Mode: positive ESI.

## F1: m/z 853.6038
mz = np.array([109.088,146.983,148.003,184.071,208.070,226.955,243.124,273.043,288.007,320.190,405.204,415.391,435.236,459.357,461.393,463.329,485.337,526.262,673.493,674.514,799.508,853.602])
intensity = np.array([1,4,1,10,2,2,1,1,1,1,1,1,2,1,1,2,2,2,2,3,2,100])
Tentative composition C47H86N2O9P+. Confidence 0.74. RT = 502 s.
Peak assignments: 146.983 C4H4O4P+; 461.393 C25H53N2O5+; 853.602 C47H86N2O9P+ (precursor)

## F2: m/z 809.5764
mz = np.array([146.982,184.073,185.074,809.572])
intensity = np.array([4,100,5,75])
Tentative composition C45H82N2O8P+. A better scan would help confirm this. Confidence 0.70. RT = 502 s.
Peak assignments: 184.073 C5H15NO4P+; 809.572 C45H82N2O8P+ (precursor)

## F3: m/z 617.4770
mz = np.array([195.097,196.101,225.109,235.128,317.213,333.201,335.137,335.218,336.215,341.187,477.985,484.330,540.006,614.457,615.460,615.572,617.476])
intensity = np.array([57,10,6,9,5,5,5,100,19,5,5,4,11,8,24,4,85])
Ion C36H66NaO6+, likely [M+Na]+ of C36H66O6; structure open. RT = 508 s

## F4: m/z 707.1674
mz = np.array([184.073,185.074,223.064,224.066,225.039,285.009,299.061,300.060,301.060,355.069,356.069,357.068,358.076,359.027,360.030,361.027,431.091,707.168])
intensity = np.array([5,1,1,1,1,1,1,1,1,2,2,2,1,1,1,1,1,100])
Reads as siloxane background ion. A better scan would help confirm this. Confidence 0.93. RT = 512 s

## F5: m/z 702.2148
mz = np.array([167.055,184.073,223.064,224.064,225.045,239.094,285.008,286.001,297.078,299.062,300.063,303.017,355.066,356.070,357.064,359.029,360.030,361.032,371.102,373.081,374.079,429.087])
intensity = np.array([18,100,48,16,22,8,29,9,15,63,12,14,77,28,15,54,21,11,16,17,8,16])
Reads as siloxane background ion. Confidence 0.95. RT = 512 s

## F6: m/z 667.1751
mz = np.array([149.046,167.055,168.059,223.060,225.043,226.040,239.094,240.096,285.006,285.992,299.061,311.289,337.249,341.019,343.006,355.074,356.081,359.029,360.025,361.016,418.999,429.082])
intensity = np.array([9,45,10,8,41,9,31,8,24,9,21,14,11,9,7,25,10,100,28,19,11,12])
Reads as siloxane background ion. Confidence 0.95. RT = 512 s

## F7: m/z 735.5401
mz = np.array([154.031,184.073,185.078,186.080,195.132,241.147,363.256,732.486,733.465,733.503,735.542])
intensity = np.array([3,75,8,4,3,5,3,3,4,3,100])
Tentatively the lipid SM 37:6;O2 (C42H75N2O6P, [M+H]+). A better scan would help confirm this. Confidence 0.64. RT = 514 s.
Peak assignments: 184.073 C5H15NO4P+; 735.542 C42H76N2O6P+ (precursor)

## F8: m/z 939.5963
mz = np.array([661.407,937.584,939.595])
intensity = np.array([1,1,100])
Tentative composition C51H88O13P+. A better scan would help confirm this. RT = 515 s

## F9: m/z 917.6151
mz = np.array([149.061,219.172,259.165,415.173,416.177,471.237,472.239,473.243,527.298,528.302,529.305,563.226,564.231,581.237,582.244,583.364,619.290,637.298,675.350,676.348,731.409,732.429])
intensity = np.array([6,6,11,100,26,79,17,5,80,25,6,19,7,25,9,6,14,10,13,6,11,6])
Tentatively CC(C)(C)c1cc(CCC(=O)OCC(CO)(COC(=O)CCc2cc(C(C)(C)C)c(O)c(C(C)(C)C)c2)COC(=O)CCc2cc(C(C)(C)C)c(O)c(C(C)(C)C)c2)cc(C(C)(C)C)c1O (C56H84O10, [M+H]+). A better scan would help confirm this. Confidence 0.66. RT = 515 s.
Peak assignments: 219.172 C15H23O+; 415.173 C23H27O7+; 471.237 C27H35O7+; 527.298 C31H43O7+; 563.226 C32H35O9+; 581.237 C32H37O10+; 583.364 C35H51O7+; 619.290 C36H43O9+; 637.298 C36H45O10+; 675.350 C40H51O9+; 731.409 C44H59O9+
Structure candidates for C56H84O10 [M+H]+, most likely first: CC(C)(C)c1cc(CCC(=O)OCC(CO)(COC(=O)CCc2cc(C(C)(C)C)c(O)c(C(C)(C)C)c2)COC(=O)CCc2cc(C(C)(C)C)c(O)c(C(C)(C)C)c2)cc(C(C)(C)C)c1O: 66%; something else: 34%

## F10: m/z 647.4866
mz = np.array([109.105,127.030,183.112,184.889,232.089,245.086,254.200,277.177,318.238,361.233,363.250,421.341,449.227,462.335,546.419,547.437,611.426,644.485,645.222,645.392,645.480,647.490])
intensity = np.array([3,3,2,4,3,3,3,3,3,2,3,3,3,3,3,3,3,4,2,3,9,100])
Tentative composition C37H68NaO7+. A better scan would help confirm this. RT = 517 s

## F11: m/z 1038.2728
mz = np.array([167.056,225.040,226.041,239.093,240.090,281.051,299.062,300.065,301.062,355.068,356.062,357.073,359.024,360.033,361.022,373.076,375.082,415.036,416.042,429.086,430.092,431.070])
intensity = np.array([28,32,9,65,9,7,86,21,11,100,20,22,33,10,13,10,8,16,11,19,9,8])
Reads as siloxane background ion. Confidence 0.95. RT = 526 s

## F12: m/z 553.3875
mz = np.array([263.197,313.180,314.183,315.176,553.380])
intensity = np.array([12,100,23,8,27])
Tentative composition C30H58NaO5S+. Confidence 0.71. RT = 530 s.
Peak assignments: 263.197 C15H28NaO2+; 313.180 C15H30NaO3S+
Structure candidates for C30H58O5S [M+Na]+, most likely first: Didodecyl 3,3'-sulphinylbispropionate, CCCCCCCCCCCCOC(=O)CC[S+]([O-])CCC(=O)OCCCCCCCCCCCC: 37%; something else: 63%

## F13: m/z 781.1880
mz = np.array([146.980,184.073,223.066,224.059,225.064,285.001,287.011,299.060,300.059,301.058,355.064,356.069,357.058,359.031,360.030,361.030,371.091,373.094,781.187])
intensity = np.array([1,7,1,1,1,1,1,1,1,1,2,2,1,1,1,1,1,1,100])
Reads as siloxane background ion. A better scan would help confirm this. Confidence 0.93. RT = 533 s

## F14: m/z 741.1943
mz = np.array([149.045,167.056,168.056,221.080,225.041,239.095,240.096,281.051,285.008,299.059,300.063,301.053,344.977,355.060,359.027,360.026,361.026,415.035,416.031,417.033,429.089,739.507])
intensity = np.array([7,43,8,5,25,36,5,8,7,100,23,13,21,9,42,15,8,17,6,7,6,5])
Reads as siloxane background ion. Confidence 0.95. RT = 534 s

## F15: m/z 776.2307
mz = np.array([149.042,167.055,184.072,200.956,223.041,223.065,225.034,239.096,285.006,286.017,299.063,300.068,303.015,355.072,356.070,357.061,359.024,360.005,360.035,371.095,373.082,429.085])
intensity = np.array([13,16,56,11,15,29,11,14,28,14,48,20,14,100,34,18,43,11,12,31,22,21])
Reads as siloxane background ion. Confidence 0.95. RT = 535 s

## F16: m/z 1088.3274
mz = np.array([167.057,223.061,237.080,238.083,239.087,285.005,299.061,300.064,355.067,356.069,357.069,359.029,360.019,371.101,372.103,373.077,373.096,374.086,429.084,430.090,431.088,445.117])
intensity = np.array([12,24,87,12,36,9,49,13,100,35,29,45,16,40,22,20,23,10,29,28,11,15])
Reads as siloxane background ion. Confidence 0.95. RT = 538 s

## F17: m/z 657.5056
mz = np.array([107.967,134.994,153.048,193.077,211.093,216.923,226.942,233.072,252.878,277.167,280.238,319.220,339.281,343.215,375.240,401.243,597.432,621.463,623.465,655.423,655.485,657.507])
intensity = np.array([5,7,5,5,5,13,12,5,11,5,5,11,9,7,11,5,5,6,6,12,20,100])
Tentative composition C39H70NaO6+. A better scan would help confirm this. RT = 538 s

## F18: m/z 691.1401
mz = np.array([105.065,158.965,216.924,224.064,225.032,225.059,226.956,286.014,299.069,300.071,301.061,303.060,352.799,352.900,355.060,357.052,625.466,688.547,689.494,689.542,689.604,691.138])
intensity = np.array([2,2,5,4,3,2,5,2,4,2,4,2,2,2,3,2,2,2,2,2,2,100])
Reads as inorganic or metal-containing ion. A better scan would help confirm this. Confidence 0.75. RT = 545 s

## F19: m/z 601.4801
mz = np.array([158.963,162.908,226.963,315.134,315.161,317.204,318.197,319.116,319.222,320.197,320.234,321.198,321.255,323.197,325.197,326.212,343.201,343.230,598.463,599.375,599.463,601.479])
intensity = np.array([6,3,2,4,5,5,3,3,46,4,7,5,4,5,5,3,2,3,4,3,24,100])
Tentative composition C38H65O5+. A better scan would help confirm this. RT = 550 s

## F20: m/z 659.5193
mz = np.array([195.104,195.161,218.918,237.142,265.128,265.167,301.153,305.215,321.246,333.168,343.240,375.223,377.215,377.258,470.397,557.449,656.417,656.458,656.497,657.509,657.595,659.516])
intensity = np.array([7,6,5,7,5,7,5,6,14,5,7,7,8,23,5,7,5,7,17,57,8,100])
The ion is C39H72NaO6+. A better scan would help confirm this. RT = 552 s

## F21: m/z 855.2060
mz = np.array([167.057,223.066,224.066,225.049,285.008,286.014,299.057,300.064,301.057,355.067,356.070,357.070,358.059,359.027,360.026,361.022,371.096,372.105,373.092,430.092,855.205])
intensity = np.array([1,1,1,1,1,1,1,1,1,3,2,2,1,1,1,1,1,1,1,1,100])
Tentative composition C42H40NaO18+. A better scan would help confirm this. Confidence 0.72. RT = 555 s.
Peak assignments: 299.057 C7H16NaO11+; 300.064 C16H12O6+•; 301.057 C12H13O9+; 355.067 C15H15O10+; 372.105 C16H20O10+•; 855.205 C42H40NaO18+ (precursor)

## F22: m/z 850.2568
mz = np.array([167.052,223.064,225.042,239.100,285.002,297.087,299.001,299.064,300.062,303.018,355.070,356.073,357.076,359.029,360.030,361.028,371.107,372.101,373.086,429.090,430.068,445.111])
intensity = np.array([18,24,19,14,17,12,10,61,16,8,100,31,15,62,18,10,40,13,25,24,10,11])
Tentative composition C42H44NO18+. This ion alone may not settle the call. Confidence 0.72. RT = 557 s.
Peak assignments: 225.042 C13H7NO3+•; 299.064 C12H13NO8+•; 300.062 C16H12O6+•; 303.018 C7H11O13+; 355.070 C8H19O15+; 359.029 C6H15O17+; 371.107 C27H15O2+; 372.101 C26H14NO2+; 445.111 C22H21O10+

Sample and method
Source given for the study: animalia
Acquired on: maXis
Preparation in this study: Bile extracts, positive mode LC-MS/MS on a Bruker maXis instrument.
Method: positive mode LC-MS/MS, maXis
Material: bile
Dataset: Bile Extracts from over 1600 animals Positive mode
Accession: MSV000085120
